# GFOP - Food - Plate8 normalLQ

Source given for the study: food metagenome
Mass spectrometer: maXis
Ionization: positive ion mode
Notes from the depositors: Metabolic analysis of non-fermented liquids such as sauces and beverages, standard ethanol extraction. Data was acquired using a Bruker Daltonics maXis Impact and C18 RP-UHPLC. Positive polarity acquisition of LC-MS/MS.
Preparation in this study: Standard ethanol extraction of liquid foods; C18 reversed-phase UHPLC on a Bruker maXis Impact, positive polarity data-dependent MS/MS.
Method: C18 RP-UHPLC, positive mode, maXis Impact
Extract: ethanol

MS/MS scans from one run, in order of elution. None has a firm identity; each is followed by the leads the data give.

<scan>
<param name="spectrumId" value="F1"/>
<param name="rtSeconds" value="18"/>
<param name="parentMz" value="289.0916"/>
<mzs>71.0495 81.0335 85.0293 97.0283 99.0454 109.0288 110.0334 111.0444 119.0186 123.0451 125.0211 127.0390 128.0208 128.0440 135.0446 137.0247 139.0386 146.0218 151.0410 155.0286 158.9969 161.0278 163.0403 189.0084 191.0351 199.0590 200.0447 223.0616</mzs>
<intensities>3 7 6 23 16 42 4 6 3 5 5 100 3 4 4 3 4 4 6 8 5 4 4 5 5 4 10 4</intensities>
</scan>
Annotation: The ion is C12H17O8+. This scan alone may not settle the call.
Peak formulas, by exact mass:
- m/z 127.0390 C6H7O3+
- m/z 111.0444 C6H7O2+
- m/z 109.0288 C6H5O2+
- m/z 97.0283 C5H5O2+
- m/z 85.0293 C4H5O2+
- m/z 81.0335 C5H5O+

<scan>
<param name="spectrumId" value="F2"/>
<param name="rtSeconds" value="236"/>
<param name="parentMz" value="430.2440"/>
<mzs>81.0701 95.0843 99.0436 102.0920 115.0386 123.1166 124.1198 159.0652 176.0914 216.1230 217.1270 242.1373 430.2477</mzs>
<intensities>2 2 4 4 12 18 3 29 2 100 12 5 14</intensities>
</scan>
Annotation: [M+H]+ of C21H35NO8, probably COC(=O)CCC(=O)OCCN1C(C)(C)CC(OC(=O)CCC(=O)OC)CC1(C)C. Class: Carboxylic acids and derivatives.
Possible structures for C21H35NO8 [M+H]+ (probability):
- COC(=O)CCC(=O)OCCN1C(C)(C)CC(OC(=O)CCC(=O)OC)CC1(C)C 0.78
- other 0.22
Peak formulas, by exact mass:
- m/z 430.2477 C21H36NO8+ precursor
- m/z 242.1373 C12H20NO4+
- m/z 216.1230 C10H18NO4+
- m/z 159.0652 C7H11O4+
- m/z 123.1166 C9H15+
- m/z 115.0386 C5H7O3+
- m/z 102.0920 C5H12NO+

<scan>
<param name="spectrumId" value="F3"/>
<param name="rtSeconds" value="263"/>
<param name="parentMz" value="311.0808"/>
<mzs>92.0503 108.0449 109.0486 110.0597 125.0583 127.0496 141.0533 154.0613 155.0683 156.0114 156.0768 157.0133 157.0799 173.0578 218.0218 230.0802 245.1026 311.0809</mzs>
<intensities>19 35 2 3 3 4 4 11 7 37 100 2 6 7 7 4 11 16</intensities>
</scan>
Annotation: [M+H]+ of C12H14N4O4S, probably Sulfadimethoxine, COc1cc(NS(=O)(=O)c2ccc(N)cc2)nc(OC)n1.
Possible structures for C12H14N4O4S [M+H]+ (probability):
- Sulfadimethoxine, COc1cc(NS(=O)(=O)c2ccc(N)cc2)nc(OC)n1 0.79
- sulphamoprine, COc1cc(OC)nc(NS(=O)(=O)c2ccc(N)cc2)n1 0.09
- Sulfadoxine, COc1ncnc(NS(=O)(=O)c2ccc(N)cc2)c1OC 0.05
- other 0.07
Peak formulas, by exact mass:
- m/z 311.0809 C12H15N4O4S+ precursor
- m/z 245.1026 C12H13N4O2+ loss of H2O2S
- m/z 218.0218 C6H8N3O4S+ loss of C6H7N
- m/z 156.0768 C6H10N3O2+
- m/z 156.0114 C6H6NO2S+
- m/z 154.0613 C6H8N3O2+
- m/z 108.0449 C6H6NO+
- m/z 92.0503 C6H6N+

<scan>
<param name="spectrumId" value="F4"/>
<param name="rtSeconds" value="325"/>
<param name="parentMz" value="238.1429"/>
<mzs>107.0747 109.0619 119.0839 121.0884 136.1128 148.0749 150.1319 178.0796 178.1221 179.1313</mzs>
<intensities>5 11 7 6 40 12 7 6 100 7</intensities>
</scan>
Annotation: Likely formula C13H19NO3 ([M+H]+, ion C13H20NO3+).
Peak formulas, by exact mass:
- m/z 178.1221 C11H16NO+ loss of C2H4O2
- m/z 148.0749 C9H10NO+ loss of C4H10O2
- m/z 136.1128 C9H14N+

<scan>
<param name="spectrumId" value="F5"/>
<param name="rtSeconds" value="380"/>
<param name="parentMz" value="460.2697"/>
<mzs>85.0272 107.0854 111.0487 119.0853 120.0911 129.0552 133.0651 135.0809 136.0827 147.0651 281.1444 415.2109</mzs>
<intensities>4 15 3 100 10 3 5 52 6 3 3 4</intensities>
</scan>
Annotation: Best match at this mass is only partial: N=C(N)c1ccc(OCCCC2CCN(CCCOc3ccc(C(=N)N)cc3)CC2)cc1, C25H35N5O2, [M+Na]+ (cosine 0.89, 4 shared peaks). No confident formula. By mass alone: 135.0809 C9H11O+, 119.0853 C9H11+, 107.0854 C8H11+.

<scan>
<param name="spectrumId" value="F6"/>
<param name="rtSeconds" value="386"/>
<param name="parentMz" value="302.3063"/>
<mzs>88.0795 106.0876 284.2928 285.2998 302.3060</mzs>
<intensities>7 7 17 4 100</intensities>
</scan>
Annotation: Ion formula probably C18H40NO2+. This scan alone may not settle the call.

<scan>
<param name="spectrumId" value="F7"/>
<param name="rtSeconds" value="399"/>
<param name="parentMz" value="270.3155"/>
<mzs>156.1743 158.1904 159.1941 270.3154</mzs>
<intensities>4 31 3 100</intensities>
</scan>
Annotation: [M]+ of C18H40N, probably Dimethyldioctylammonium, CCCCCCCC[N+](C)(C)CCCCCCCC. Class: Organonitrogen compounds.
Possible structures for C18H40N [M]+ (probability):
- Dimethyldioctylammonium, CCCCCCCC[N+](C)(C)CCCCCCCC 0.83
- other 0.17
Peak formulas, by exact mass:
- m/z 270.3154 C18H40N+ precursor
- m/z 158.1904 C10H24N+
- m/z 156.1743 C10H22N+

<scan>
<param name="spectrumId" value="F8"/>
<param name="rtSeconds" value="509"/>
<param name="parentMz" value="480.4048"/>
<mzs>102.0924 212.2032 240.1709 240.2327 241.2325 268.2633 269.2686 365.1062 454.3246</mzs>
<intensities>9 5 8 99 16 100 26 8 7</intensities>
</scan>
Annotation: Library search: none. Tentative formulas, best first: C29H54NO4+ (53% of fragment height). Assuming C29H54NO4+: fragments: 268.2633 C17H34NO+, 240.2327 C15H30NO+.

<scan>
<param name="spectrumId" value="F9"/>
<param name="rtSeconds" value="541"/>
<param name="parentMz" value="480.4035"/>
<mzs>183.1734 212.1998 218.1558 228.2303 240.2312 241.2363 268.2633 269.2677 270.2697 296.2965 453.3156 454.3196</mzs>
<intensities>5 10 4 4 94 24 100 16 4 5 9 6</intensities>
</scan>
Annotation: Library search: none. Tentative formulas, best first: C29H54NO4+ (53% of fragment height). Assuming C29H54NO4+: peaks explained: 268.2633 C17H34NO+, 240.2312 C15H30NO+, 212.1998 C13H26NO+, 183.1734 C12H23O+.

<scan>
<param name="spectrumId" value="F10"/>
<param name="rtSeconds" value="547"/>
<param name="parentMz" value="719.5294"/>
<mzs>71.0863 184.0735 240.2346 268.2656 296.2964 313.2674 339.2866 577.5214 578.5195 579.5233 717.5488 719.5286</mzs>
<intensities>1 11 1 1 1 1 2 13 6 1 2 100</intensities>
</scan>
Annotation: Probably PC 30:2, C38H72NO8P, as [M+NH4]+. This scan alone may not settle the call.
Peak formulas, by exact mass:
- m/z 719.5286 C38H76N2O8P+ precursor
- m/z 184.0735 C5H15NO4P+
- m/z 71.0863 C5H11+

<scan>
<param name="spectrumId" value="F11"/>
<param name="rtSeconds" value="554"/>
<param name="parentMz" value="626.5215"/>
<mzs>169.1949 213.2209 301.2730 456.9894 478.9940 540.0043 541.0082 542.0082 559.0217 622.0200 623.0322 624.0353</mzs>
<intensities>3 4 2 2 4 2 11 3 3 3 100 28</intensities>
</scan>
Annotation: Ion formula probably C33H72NO9+. Some main peaks are unassigned, so the spectrum may be mixed.

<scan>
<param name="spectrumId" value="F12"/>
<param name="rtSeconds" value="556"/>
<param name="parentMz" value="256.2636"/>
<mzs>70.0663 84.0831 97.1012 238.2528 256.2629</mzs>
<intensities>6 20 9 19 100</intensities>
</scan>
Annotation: Likely formula C16H33NO ([M+H]+, ion C16H34NO+).
Possible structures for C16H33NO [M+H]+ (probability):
- 1-aminohexadec-3-en-2-ol, CCCCCCCCCCCCC=CC(O)CN 0.09
- 2-(tetradec-1-enylamino)ethanol, CCCCCCCCCCCCC=CNCCO 0.03
- other 0.88
Peak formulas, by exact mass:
- m/z 256.2629 C16H34NO+ precursor
- m/z 238.2528 C16H32N+ loss of H2O
- m/z 97.1012 C7H13+

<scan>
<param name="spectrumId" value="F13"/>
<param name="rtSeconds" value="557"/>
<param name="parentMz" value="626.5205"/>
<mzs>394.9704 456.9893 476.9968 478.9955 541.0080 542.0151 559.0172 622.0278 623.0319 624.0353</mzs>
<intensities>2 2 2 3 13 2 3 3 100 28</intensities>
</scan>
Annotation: Ion formula probably C33H72NO9+. Some main peaks are unassigned, so the spectrum may be mixed.

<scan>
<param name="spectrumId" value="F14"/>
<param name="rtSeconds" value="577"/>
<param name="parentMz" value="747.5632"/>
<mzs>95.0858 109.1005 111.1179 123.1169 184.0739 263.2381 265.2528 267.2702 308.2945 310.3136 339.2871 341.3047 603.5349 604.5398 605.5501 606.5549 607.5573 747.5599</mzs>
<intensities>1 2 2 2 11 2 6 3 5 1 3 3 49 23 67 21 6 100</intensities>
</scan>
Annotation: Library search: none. Tentative formulas, best first: C40H80N2O8P+ (84% of fragment height).

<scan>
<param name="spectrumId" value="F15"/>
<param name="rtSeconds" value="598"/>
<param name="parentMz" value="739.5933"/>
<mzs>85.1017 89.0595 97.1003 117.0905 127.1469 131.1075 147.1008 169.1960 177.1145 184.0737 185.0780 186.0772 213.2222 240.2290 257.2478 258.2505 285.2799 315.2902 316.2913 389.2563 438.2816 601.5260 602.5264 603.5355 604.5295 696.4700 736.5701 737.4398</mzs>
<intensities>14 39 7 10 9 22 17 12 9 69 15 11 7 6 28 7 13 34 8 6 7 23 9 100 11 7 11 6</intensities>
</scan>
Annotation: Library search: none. No confident formula. By mass alone: 97.1003 C7H13+, 89.0595 C4H9O2+, 85.1017 C6H13+. Possible markers: 89.0595 (polyethylene glycol unit).

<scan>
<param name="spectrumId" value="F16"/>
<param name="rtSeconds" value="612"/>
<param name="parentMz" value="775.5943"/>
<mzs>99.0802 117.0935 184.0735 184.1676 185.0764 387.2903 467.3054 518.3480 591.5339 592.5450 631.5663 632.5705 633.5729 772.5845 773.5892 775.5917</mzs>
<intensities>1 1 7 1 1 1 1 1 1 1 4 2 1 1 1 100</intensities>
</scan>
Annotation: Ion formula probably C42H84N2O8P+.
Peak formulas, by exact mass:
- m/z 591.5339 C38H71O4+
- m/z 184.0735 C5H15NO4P+
- m/z 99.0802 C6H11O+

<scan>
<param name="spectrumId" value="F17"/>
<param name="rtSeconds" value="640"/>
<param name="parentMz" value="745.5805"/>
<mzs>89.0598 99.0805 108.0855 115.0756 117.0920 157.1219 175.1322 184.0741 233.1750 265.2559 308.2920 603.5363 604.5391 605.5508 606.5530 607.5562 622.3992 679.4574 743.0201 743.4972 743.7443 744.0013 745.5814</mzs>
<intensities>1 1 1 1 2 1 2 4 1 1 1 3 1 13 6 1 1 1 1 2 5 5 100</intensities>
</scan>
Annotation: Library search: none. No confident formula. By mass alone: 115.0756 C6H11O2+, 99.0805 C6H11O+.

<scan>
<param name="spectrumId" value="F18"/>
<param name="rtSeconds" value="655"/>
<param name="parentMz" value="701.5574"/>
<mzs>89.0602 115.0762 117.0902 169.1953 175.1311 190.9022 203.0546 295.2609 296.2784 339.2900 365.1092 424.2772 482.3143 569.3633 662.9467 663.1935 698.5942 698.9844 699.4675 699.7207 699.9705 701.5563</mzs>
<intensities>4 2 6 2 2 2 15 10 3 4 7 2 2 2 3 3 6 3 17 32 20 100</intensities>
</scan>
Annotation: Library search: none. No confident formula. By mass alone: 169.1953 C12H25+, 89.0602 C4H9O2+.

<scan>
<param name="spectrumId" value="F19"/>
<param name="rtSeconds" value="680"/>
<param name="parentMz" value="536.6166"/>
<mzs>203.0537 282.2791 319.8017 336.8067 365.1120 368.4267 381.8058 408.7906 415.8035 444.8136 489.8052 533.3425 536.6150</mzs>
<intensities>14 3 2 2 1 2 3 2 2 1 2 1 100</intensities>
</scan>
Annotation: Ion formula probably C37H78N+.
